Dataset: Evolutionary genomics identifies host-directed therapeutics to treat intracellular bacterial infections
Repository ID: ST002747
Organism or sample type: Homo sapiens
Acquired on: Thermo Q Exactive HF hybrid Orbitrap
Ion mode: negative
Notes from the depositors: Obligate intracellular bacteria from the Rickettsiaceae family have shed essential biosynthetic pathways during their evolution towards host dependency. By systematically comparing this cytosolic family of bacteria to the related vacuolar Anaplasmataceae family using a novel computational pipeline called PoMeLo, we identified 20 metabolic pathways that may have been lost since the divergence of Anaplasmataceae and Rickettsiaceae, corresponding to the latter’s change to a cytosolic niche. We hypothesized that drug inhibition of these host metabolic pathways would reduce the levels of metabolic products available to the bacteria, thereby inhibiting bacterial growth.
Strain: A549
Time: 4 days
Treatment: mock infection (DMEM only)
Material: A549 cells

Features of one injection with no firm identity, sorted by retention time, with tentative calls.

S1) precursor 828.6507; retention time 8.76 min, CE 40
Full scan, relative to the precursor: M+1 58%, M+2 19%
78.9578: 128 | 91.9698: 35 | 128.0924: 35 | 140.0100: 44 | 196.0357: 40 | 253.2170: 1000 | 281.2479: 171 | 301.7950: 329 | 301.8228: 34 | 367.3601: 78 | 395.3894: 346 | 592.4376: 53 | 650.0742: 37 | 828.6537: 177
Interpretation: Likely formula C47H92NO8P ([M-H]-, ion C47H91NO8P-). Class: Glycerophospholipids. This scan alone may not settle the call.
Annotated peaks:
253.2170: C16H29O2-
281.2479: C18H33O2-
395.3894: C26H51O2-
828.6537: C47H91NO8P- (precursor)

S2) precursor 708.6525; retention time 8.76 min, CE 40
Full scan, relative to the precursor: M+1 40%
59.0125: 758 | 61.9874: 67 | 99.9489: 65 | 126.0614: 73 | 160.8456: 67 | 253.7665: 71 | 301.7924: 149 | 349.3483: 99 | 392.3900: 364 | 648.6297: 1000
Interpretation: Ion formula C44H86NO5-; adduct and structure open. This scan alone may not settle the call.
Annotated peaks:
349.3483: C24H45O-
392.3900: C26H50NO-
648.6297: C42H82NO3- (C2H4O2 lost)

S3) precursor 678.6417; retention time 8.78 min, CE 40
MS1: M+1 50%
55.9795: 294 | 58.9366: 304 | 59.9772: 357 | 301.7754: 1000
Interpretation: Best ion formula, uncertain: C43H84NO4-. This scan alone may not settle the call. Much of the strong signal is not assigned to this ion.

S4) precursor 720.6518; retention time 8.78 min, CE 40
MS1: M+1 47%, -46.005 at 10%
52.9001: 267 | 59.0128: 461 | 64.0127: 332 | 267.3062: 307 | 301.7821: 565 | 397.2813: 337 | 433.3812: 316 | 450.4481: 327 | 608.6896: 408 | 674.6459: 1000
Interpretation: Best ion formula, uncertain: C45H86NO5-.

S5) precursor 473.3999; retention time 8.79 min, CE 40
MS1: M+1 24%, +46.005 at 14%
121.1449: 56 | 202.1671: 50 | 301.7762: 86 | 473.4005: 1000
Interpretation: Best ion formula, uncertain: C31H53O3-. This scan alone may not settle the call.

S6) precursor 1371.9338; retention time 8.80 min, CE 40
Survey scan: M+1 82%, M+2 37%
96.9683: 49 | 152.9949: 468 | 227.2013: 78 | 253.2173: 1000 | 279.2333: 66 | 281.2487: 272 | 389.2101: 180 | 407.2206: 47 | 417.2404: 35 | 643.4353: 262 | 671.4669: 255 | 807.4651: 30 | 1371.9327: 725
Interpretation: Best ion formula, uncertain: C75H137O17P2-.
Annotated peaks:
152.9949: C3H6O5P-
227.2013: C14H27O2-
253.2173: C16H29O2-
279.2333: C18H31O2-
281.2487: C18H33O2-
389.2101: C19H34O6P-
407.2206: C19H36O7P-
1371.9327: C75H137O17P2- (precursor)

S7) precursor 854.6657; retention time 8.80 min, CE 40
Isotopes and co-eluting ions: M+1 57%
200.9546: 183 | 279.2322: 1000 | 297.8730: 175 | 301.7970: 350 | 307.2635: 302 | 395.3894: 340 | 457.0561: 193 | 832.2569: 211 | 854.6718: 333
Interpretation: Best ion formula, uncertain: C49H93NO8P-. This scan alone may not settle the call.
Annotated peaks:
279.2322: C18H31O2-
307.2635: C20H35O2-
395.3894: C26H51O2-
854.6718: C49H93NO8P- (precursor)

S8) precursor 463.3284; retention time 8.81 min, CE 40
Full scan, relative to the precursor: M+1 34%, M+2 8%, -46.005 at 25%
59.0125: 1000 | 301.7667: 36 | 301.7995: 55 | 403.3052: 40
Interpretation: Best ion formula, uncertain: C24H47O8-. This scan alone may not settle the call.

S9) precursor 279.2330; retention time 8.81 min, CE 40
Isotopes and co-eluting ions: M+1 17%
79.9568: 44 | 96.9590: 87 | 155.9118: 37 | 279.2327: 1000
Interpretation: Best ion formula, uncertain: C18H31O2-. This scan alone may not settle the call.

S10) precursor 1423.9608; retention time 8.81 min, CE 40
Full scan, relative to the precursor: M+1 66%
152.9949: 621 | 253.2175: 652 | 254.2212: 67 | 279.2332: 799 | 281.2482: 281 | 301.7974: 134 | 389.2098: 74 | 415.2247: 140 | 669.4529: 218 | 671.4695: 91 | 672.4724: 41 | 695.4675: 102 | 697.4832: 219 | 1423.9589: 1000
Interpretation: Best ion formula, uncertain: C79H141O17P2-.
Annotated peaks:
152.9949: C3H6O5P-
253.2175: C16H29O2-
279.2332: C18H31O2-
281.2482: C18H33O2-
389.2098: C19H34O6P-
415.2247: C21H36O6P-
1423.9589: C79H141O17P2- (precursor)

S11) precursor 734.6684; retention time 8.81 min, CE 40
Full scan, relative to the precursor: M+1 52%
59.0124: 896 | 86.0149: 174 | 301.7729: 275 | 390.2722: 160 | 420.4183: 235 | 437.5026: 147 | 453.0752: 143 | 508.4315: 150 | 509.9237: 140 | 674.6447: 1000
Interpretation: Best ion formula, uncertain: C46H88NO5-. This scan alone may not settle the call.

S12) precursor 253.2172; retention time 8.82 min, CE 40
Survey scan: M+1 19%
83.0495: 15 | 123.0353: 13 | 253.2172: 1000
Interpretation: Best ion formula, uncertain: C16H29O2-. This scan alone may not settle the call.
Annotated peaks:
83.0495: C5H7O-
253.2172: C16H29O2- (precursor)

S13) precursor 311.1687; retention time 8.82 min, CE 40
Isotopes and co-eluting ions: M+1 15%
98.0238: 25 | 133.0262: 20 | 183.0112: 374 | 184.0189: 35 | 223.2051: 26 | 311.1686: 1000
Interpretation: Best ion formula, uncertain: C17H27O3S-.
Annotated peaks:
183.0112: C8H7O3S-
311.1686: C17H27O3S- (precursor)
Structure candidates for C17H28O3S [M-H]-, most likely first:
4-undecan-3-ylbenzenesulfonic acid, CCCCCCCCC(CC)c1ccc(S(=O)(=O)O)cc1: 0.06
C11-LAS, CCCCCCC(CCCC)c1ccc(S(=O)(=O)O)cc1: 0.06
4-undecan-2-ylbenzenesulfonic acid, CCCCCCCCCC(C)c1ccc(S(=O)(=O)O)cc1: 0.06
4-undecan-4-ylbenzenesulfonic acid, CCCCCCCC(CCC)c1ccc(S(=O)(=O)O)cc1 (in silico): 0.03
4-undecan-6-ylbenzenesulfonic acid, CCCCCC(CCCCC)c1ccc(S(=O)(=O)O)cc1: 0.03
other: 0.76

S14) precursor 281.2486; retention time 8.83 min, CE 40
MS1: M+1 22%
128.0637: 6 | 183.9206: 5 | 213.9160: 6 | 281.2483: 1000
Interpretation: Best ion formula, uncertain: C18H33O2-. This scan alone may not settle the call.

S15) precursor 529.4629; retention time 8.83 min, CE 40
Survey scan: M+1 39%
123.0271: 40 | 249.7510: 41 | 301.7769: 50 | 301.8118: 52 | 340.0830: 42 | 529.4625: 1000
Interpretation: Best ion formula, uncertain: C35H61O3-. This scan alone may not settle the call.

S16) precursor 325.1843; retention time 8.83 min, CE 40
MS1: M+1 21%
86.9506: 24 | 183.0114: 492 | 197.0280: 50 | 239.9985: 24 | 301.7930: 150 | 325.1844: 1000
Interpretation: Tentatively Dodecylbenzenesulfonic acid, CCCCCCCCCCCCc1ccc(S(=O)(=O)O)cc1 or a related isomer (C18H30O3S, [M-H]-). Class: Benzene and substituted derivatives. This scan alone may not settle the call.
Annotated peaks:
183.0114: C8H7O3S-
197.0280: C9H9O3S-
325.1844: C18H29O3S- (precursor)
Structure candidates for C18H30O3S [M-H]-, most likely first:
Dodecylbenzenesulfonic acid, CCCCCCCCCCCCc1ccc(S(=O)(=O)O)cc1: 0.39
4-dodecan-3-ylbenzenesulfonic acid, CCCCCCCCCC(CC)c1ccc(S(=O)(=O)O)cc1: 0.06
2-dodecylbenzenesulfonic acid, CCCCCCCCCCCCc1ccccc1S(=O)(=O)O: 0.05
other: 0.50

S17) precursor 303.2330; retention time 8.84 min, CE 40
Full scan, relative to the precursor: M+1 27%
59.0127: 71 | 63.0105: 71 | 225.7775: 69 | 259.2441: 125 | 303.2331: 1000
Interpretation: Best ion formula, uncertain: C20H31O2-.

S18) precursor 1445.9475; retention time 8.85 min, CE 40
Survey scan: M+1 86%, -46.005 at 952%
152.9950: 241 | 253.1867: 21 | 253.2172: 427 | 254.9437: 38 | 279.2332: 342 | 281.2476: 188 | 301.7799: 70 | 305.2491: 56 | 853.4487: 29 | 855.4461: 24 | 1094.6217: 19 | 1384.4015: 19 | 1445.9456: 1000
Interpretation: Best ion formula, uncertain: C79H140NaO17P2-. Another ion of the same compound would help confirm this.
Annotated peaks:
253.2172: C16H29O2-
254.9437: C3H6NaO8P2-
279.2332: C18H31O2-
281.2476: C18H33O2-
305.2491: C20H33O2-
1445.9456: C79H140NaO17P2- (precursor)

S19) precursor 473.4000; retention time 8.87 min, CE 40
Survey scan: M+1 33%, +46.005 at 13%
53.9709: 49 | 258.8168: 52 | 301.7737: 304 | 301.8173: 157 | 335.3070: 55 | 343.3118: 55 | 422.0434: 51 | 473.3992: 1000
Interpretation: Best ion formula, uncertain: C31H53O3-. This scan alone may not settle the call.

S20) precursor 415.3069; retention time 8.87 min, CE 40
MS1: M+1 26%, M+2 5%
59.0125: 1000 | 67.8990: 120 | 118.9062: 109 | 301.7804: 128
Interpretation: Best ion formula, uncertain: C23H43O6-.

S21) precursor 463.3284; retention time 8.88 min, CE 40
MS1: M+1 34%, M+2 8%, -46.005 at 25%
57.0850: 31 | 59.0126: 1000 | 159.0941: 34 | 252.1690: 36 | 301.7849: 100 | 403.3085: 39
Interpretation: Best ion formula, uncertain: C24H47O8-. This scan alone may not settle the call.

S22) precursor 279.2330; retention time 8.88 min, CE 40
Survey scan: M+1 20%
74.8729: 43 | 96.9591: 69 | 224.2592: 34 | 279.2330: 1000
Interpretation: Best ion formula, uncertain: C18H31O2-. This scan alone may not settle the call.

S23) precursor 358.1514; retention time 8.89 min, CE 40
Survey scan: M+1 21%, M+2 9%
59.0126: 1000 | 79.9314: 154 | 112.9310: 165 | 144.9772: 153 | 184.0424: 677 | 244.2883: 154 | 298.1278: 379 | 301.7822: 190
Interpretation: Best ion formula, uncertain: C16H24NO8-.

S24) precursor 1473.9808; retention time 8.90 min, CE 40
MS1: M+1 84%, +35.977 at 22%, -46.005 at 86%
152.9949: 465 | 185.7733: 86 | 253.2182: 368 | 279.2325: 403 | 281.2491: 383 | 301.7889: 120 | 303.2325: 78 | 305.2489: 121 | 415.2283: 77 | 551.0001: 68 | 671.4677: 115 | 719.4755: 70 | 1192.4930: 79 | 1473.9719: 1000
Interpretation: Best ion formula, uncertain: C83H143O17P2-. This scan alone may not settle the call.
Annotated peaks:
152.9949: C3H6O5P-
279.2325: C18H31O2-
281.2491: C18H33O2-
303.2325: C20H31O2-
305.2489: C20H33O2-
415.2283: C28H31O3-
1473.9719: C83H143O17P2- (precursor)

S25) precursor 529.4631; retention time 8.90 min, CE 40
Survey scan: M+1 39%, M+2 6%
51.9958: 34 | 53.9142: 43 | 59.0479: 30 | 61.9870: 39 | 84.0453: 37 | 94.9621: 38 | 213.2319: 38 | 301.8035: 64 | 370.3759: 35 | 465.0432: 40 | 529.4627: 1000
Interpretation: Best ion formula, uncertain: C35H61O3-. This scan alone may not settle the call.

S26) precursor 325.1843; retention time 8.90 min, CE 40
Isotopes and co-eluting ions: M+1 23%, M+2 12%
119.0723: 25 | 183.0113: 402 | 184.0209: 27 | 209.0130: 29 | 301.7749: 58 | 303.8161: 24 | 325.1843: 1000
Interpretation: Tentatively Dodecylbenzenesulfonic acid, CCCCCCCCCCCCc1ccc(S(=O)(=O)O)cc1 or a related isomer (C18H30O3S, [M-H]-).
Annotated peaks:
183.0113: C8H7O3S-
325.1843: C18H29O3S- (precursor)
Structure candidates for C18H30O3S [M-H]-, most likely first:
Dodecylbenzenesulfonic acid, CCCCCCCCCCCCc1ccc(S(=O)(=O)O)cc1: 0.55
other: 0.45

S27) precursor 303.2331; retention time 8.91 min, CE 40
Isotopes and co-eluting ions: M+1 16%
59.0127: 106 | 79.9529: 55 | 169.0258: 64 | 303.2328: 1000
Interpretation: Best ion formula, uncertain: C20H31O2-. Possibly formed in the source.

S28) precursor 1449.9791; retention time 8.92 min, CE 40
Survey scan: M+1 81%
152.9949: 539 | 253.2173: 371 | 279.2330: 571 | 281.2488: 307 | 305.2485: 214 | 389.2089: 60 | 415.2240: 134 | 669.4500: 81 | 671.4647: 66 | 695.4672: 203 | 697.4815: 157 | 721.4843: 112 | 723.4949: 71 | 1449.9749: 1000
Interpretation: Best ion formula, uncertain: C81H143O17P2-. Class: Glycerophospholipids.
Annotated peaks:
152.9949: C3H6O5P-
253.2173: C16H29O2-
279.2330: C18H31O2-
281.2488: C18H33O2-
305.2485: C20H33O2-
389.2089: C19H34O6P-
415.2240: C21H36O6P-
1449.9749: C81H143O17P2- (precursor)

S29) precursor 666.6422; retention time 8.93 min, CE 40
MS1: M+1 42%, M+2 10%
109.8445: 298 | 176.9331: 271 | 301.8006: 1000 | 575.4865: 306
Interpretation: Best ion formula, uncertain: C42H84NO4-. Much of the strong signal is not assigned to this ion.
